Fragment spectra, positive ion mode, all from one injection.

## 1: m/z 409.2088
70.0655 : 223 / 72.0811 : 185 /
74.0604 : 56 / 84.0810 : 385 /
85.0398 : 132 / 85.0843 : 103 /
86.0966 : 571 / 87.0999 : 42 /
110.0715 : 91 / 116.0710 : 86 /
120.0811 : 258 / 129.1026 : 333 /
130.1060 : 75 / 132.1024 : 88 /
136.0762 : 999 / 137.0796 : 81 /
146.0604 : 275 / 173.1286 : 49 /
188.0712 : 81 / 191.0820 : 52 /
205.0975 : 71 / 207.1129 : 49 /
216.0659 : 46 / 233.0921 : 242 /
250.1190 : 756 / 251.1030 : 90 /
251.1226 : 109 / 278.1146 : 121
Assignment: C19H29N4O6+; most likely C19H28N4O6 as [M+H]+. No structure assigned. Class: Polypeptides. Retention 144 s.
Candidates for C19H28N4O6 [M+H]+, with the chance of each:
Asn-Tyr-Ile, CCC(C)C(NC(=O)C(Cc1ccc(O)cc1)NC(=O)C(N)CC(N)=O)C(=O)O (0.10)
Asn-Tyr-Leu, CC(C)CC(NC(=O)C(Cc1ccc(O)cc1)NC(=O)C(N)CC(N)=O)C(=O)O (0.07)
none of these (0.83)

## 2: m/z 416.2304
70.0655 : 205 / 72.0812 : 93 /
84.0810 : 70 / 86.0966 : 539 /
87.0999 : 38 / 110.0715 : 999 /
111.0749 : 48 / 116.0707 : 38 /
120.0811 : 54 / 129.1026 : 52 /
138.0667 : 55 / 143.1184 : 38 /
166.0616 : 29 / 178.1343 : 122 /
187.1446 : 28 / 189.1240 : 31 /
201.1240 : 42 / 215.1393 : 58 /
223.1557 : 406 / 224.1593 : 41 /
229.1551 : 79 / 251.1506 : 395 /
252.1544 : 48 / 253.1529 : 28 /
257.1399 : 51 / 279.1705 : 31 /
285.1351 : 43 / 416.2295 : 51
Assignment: [M+H]+ of C21H29N5O4; a weak lead is CC(C)CC(NC(=O)C(N)Cc1cnc[nH]1)C(=O)NC(Cc1ccccc1)C(=O)O or something close to it. Class: Polypeptides. Retention 145 s.
Candidates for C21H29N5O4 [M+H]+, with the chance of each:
CC(C)CC(NC(=O)C(N)Cc1cnc[nH]1)C(=O)NC(Cc1ccccc1)C(=O)O (0.13)
CC(C)CC(N)C(=O)NC(Cc1cnc[nH]1)C(=O)NC(Cc1ccccc1)C(=O)O (0.09)
CCC(C)C(NC(=O)C(N)Cc1cnc[nH]1)C(=O)NC(Cc1ccccc1)C(=O)O (0.06)
none of these (0.72)

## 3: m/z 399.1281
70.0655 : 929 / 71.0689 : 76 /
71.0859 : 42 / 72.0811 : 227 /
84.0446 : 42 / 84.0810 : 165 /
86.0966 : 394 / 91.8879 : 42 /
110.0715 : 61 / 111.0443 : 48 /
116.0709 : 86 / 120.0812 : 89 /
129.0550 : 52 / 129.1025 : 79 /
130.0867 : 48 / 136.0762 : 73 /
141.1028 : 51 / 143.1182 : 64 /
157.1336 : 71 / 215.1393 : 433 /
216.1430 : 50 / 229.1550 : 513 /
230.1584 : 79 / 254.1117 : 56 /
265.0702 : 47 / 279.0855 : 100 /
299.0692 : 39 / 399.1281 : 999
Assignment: Likely Riboflavin, Cc1cc2nc3c(=O)[nH]c(=O)nc-3n(CC(O)C(O)C(O)CO)c2cc1C (C17H20N4O6, [M+Na]+). This ion alone may not settle the call. Retention 146 s.

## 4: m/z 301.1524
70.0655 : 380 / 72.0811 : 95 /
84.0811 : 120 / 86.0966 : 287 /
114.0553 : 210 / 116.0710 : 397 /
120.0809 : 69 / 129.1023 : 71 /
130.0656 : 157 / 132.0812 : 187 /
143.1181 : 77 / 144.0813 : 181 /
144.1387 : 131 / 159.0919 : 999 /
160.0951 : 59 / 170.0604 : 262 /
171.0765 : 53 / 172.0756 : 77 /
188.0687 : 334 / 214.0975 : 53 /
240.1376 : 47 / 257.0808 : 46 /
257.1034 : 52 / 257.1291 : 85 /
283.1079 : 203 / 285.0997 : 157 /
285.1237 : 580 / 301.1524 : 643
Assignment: C15H22N2NaO3+; most likely C15H22N2O3 as [M+Na]+. No structure assigned. Class: Carboxylic acids and derivatives. This scan alone may not settle the call. Retention 146 s.

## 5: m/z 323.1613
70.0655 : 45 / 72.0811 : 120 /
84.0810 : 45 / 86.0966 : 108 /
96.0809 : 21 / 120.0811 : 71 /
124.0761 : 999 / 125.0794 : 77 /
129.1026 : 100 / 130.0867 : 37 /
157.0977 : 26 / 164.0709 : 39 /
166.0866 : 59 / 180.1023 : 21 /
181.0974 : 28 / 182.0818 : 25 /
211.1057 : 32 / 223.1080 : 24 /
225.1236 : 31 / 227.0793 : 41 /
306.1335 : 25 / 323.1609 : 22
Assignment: Best ion formula, uncertain: C16H23N2O5+. This scan alone may not settle the call. Retention 147 s.

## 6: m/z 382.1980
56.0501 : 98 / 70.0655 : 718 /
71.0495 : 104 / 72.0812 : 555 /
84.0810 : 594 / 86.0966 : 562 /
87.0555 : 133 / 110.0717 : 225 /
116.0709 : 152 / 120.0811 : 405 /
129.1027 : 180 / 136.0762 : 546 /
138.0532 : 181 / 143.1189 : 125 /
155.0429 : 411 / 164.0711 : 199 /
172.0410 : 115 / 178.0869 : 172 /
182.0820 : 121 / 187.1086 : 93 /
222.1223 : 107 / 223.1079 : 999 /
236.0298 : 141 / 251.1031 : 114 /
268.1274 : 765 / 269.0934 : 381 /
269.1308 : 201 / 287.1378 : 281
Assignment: [M+H]+ of C18H27N3O6; a weak lead is Leu-Ser-Tyr, CC(C)CC(N)C(=O)NC(CO)C(=O)NC(Cc1ccc(O)cc1)C(=O)O or something close to it. Retention 147 s.

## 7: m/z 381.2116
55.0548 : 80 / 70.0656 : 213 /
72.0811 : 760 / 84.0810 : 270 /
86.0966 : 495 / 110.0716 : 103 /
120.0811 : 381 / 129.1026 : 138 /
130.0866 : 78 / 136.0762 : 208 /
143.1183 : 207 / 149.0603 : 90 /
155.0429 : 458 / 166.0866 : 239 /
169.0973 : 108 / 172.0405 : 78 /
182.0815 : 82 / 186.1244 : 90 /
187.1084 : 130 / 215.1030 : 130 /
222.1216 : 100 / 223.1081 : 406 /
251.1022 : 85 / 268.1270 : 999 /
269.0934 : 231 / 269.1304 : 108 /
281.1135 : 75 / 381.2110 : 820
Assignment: C16H30N4NaO5+; most likely C16H30N4O5 as [M+Na]+. No structure assigned. Retention 147 s.

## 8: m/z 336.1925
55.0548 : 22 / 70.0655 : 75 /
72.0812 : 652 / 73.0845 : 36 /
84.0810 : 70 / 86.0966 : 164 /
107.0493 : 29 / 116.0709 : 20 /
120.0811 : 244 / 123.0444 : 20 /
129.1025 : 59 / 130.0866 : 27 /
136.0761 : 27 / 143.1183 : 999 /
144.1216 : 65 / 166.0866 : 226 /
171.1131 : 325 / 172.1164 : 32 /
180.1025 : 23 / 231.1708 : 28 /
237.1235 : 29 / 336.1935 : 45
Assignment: [M+H]+ of C17H25N3O4; a weak lead is Ala-Val-Phe, CC(N)C(=O)NC(C(=O)NC(Cc1ccccc1)C(=O)O)C(C)C or something close to it. Class: Polypeptides. Retention 148 s.
Candidates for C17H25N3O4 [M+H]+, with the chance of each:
Ala-Val-Phe, CC(N)C(=O)NC(C(=O)NC(Cc1ccccc1)C(=O)O)C(C)C (0.25)
Val-Ala-Phe, CC(NC(=O)C(N)C(C)C)C(=O)NC(Cc1ccccc1)C(=O)O (0.07)
none of these (0.68)

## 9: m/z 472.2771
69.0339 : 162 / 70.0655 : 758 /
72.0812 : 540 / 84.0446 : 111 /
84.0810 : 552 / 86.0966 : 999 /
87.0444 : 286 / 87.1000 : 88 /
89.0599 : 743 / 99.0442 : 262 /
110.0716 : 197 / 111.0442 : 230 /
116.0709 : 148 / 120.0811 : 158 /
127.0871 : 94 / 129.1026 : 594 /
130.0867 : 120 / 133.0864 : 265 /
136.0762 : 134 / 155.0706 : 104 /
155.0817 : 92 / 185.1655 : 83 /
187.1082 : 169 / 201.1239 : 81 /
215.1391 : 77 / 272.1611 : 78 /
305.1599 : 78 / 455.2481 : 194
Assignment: Ion formula C20H42NO11+; adduct and structure open. This scan alone may not settle the call. Retention 148 s.

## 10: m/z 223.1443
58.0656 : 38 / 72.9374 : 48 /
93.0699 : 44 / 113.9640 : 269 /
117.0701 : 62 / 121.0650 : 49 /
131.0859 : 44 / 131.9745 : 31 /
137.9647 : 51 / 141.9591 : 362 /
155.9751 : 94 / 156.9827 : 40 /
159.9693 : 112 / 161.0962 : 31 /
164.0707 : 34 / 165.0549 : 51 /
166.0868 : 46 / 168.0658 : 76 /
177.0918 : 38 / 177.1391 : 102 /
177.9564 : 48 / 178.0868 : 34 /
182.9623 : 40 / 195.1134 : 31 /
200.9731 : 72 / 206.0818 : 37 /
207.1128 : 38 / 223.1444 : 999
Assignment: Best ion formula, uncertain: C12H19N2O2+. This spectrum alone may not be enough to confirm it. Retention 149 s.

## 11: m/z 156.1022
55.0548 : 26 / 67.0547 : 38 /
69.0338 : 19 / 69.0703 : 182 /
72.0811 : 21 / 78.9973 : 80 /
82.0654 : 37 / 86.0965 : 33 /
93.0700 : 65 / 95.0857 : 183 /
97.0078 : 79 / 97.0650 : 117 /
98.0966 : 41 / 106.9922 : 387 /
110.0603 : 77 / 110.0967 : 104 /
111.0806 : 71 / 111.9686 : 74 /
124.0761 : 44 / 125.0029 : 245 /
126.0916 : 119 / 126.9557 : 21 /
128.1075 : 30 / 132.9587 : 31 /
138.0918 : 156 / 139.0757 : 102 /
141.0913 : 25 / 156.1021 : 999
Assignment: C8H14NO2+; most likely C8H13NO2 as [M+H]+. No structure assigned. Retention 149 s.

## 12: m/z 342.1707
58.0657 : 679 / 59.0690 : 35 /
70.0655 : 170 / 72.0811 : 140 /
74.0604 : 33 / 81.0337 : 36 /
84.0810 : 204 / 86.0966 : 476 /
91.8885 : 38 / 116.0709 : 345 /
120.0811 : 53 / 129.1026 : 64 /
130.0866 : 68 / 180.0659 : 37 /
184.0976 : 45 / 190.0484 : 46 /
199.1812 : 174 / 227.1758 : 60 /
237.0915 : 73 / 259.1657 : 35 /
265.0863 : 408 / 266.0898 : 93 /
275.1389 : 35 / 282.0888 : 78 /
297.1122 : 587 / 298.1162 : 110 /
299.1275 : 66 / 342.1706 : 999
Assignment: Ion formula C20H24NO4+; adduct and structure open. Class: Aporphines. Retention 150 s.
Candidates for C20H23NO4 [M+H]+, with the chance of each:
Magnoflorine, COc1cc2c3c(c1[O-])-c1c(ccc(OC)c1O)CC3[N+](C)(C)CC2 (0.30)
none of these (0.70)

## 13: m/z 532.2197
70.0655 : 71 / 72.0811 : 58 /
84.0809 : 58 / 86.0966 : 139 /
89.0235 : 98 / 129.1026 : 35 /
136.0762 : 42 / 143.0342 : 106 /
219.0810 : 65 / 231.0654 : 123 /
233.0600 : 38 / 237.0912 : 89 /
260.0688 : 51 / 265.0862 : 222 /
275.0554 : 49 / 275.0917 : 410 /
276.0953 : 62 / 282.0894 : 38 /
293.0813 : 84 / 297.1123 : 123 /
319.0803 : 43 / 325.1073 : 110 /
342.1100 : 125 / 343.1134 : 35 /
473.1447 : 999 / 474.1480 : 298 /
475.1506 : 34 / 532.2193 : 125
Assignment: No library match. Formula candidates: C27H34NO10+ 0.39. Fragments with one fitting formula: 89.0235 C3H5O3+, 86.0966 C5H12N+, 70.0655 C4H8N+. Retention 150 s.

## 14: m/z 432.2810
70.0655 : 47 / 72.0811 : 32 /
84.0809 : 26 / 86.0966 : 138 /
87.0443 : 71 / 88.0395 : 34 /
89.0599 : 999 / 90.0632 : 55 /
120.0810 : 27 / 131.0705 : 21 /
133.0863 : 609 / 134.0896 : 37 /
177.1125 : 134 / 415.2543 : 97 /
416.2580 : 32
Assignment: Likely Nonaethylene glycol, OCCOCCOCCOCCOCCOCCOCCOCCOCCO (C18H38O10, [M+NH4]+). Class: Organooxygen compounds. Retention 150 s.
Candidates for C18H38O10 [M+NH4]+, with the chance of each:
Nonaethylene glycol, OCCOCCOCCOCCOCCOCCOCCOCCOCCO (0.85)
none of these (0.15)

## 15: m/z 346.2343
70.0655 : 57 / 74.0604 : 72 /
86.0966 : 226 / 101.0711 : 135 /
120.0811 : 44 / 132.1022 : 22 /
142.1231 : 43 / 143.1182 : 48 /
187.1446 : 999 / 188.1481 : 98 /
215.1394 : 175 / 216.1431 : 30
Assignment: [M+H]+ of C16H31N3O5; a weak lead is Thr-Leu-Ile, CCC(C)C(NC(=O)C(CC(C)C)NC(=O)C(N)C(C)O)C(=O)O or something close to it. Class: Polypeptides. Retention 151 s.
Candidates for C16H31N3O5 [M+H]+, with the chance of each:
Thr-Ile-Ile, CCC(C)C(NC(=O)C(NC(=O)C(N)C(C)O)C(C)CC)C(=O)O (0.13)
Thr-Ile-Leu, CCC(C)C(NC(=O)C(N)C(C)O)C(=O)NC(CC(C)C)C(=O)O (0.07)
Thr-Leu-Ile, CCC(C)C(NC(=O)C(CC(C)C)NC(=O)C(N)C(C)O)C(=O)O (0.05)
none of these (0.75)

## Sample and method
Sample origin: Homo sapiens
Acquired on: Q Exactive
Preparation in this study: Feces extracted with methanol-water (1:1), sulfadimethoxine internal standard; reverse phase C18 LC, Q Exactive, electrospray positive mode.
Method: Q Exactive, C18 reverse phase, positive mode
Material: feces
Treatment: omnivore diet
Extract: methanol-water (1:1)
Material form: aqueous
Project: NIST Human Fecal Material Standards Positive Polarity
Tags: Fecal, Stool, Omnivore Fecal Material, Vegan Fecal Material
